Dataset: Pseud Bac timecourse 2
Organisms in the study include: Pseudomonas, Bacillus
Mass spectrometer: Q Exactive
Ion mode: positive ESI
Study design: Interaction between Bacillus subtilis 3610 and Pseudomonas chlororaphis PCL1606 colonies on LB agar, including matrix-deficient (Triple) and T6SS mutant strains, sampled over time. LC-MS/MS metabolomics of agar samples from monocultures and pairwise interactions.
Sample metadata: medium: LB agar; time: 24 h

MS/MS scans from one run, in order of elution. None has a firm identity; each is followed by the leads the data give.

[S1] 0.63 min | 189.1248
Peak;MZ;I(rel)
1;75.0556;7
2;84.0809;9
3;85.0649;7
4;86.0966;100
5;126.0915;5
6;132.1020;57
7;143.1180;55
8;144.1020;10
Fragments with one fitting formula: 144.1020 C7H14NO2+, 143.1180 C7H15N2O+, 132.1020 C6H14NO2+, 86.0966 C5H12N+, 85.0649 C5H9O+, 84.0809 C5H10N+, 75.0556 C2H7N2O+. Formula: undetermined. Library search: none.

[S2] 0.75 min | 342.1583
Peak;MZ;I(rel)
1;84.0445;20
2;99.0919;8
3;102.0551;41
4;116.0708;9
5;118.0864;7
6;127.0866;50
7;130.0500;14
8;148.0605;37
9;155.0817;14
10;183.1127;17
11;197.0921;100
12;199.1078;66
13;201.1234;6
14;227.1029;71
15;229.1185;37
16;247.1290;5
Fragments with one fitting formula: 155.0817 C7H11N2O2+, 130.0500 C5H8NO3+, 127.0866 C6H11N2O+, 118.0864 C5H12NO2+, 116.0708 C5H10NO2+, 102.0551 C4H8NO2+, 99.0919 C5H11N2+, 84.0445 C4H6NO+. Formula: undetermined. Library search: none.

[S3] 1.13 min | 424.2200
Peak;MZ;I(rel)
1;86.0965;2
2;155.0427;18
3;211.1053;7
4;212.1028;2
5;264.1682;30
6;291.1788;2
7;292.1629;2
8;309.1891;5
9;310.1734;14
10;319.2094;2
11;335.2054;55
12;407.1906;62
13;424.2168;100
Formula: undetermined. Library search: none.

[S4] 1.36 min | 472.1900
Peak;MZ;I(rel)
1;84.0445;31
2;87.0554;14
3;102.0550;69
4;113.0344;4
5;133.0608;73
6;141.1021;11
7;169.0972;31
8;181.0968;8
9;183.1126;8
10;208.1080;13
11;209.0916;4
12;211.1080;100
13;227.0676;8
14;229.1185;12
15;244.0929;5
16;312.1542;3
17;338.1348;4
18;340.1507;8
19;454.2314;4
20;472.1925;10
Fragments with one fitting formula: 169.0972 C8H13N2O2+, 102.0550 C4H8NO2+, 87.0554 C3H7N2O+, 84.0445 C4H6NO+. Ranked ion formulas (unconfirmed): C24H30N3O5S+ (score 0.23, explains 94%). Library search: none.

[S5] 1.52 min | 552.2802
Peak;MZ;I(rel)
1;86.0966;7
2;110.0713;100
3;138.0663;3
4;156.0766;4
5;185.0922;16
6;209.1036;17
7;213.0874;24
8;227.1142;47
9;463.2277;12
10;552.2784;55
Tentative composition C24H38N7O8+.
Assigned peaks: 86.0966 = C5H12N+; 110.0713 = C5H8N3+; 185.0922 = C8H13N2O3+; 209.1036 = C9H13N4O2+; 227.1142 = C9H15N4O3+; 552.2784 = C24H38N7O8+ (precursor)

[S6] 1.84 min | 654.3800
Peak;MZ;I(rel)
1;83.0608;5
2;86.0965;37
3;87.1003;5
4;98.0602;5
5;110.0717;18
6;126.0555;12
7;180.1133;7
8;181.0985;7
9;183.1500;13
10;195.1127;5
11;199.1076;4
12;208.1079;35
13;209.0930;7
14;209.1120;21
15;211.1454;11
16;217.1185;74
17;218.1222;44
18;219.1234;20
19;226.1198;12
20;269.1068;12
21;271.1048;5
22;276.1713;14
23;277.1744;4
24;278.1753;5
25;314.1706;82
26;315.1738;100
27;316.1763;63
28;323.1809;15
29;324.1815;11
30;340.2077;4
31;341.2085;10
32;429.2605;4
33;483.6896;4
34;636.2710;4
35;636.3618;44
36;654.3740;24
Fragments with one fitting formula: 126.0555 C6H8NO2+, 98.0602 C5H8NO+, 86.0965 C5H12N+. Formula: undetermined. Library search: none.

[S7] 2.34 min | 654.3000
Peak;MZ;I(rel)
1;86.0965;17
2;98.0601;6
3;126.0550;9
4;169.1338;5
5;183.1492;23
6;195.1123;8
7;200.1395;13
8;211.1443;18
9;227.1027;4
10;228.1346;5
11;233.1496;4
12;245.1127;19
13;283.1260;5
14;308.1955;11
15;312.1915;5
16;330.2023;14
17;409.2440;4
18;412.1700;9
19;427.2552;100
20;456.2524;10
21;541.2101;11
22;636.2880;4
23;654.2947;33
Fragments with one fitting formula: 126.0550 C6H8NO2+, 98.0601 C5H8NO+, 86.0965 C5H12N+. Formula: undetermined. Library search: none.

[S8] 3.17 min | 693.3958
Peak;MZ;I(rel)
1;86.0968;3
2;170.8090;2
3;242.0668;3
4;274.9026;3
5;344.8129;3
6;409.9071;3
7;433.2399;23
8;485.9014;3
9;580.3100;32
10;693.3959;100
Ion C35H54N6NaO7+, likely [M+Na]+ of C35H54N6O7; structure open. A better scan would help confirm this.
Assigned peaks: 86.0968 = C5H12N+; 580.3100 = C29H43N5NaO6+; 693.3959 = C35H54N6NaO7+ (precursor)
Ranked candidates for C35H54N6O7 [M+Na]+: CC(C)CC(NC(=O)C(Cc1ccccc1)NC(=O)C1CCCN1C(=O)C1CCCN1C(=O)C(NC(=O)C(N)C(C)C)C(C)C)C(=O)O 0.36; CCC(C)C(NC(=O)C(Cc1ccccc1)NC(=O)C1CCCN1C(=O)C1CCCN1C(=O)C(NC(=O)C(N)C(C)C)C(C)C)C(=O)O (in silico) 0.04; other 0.60
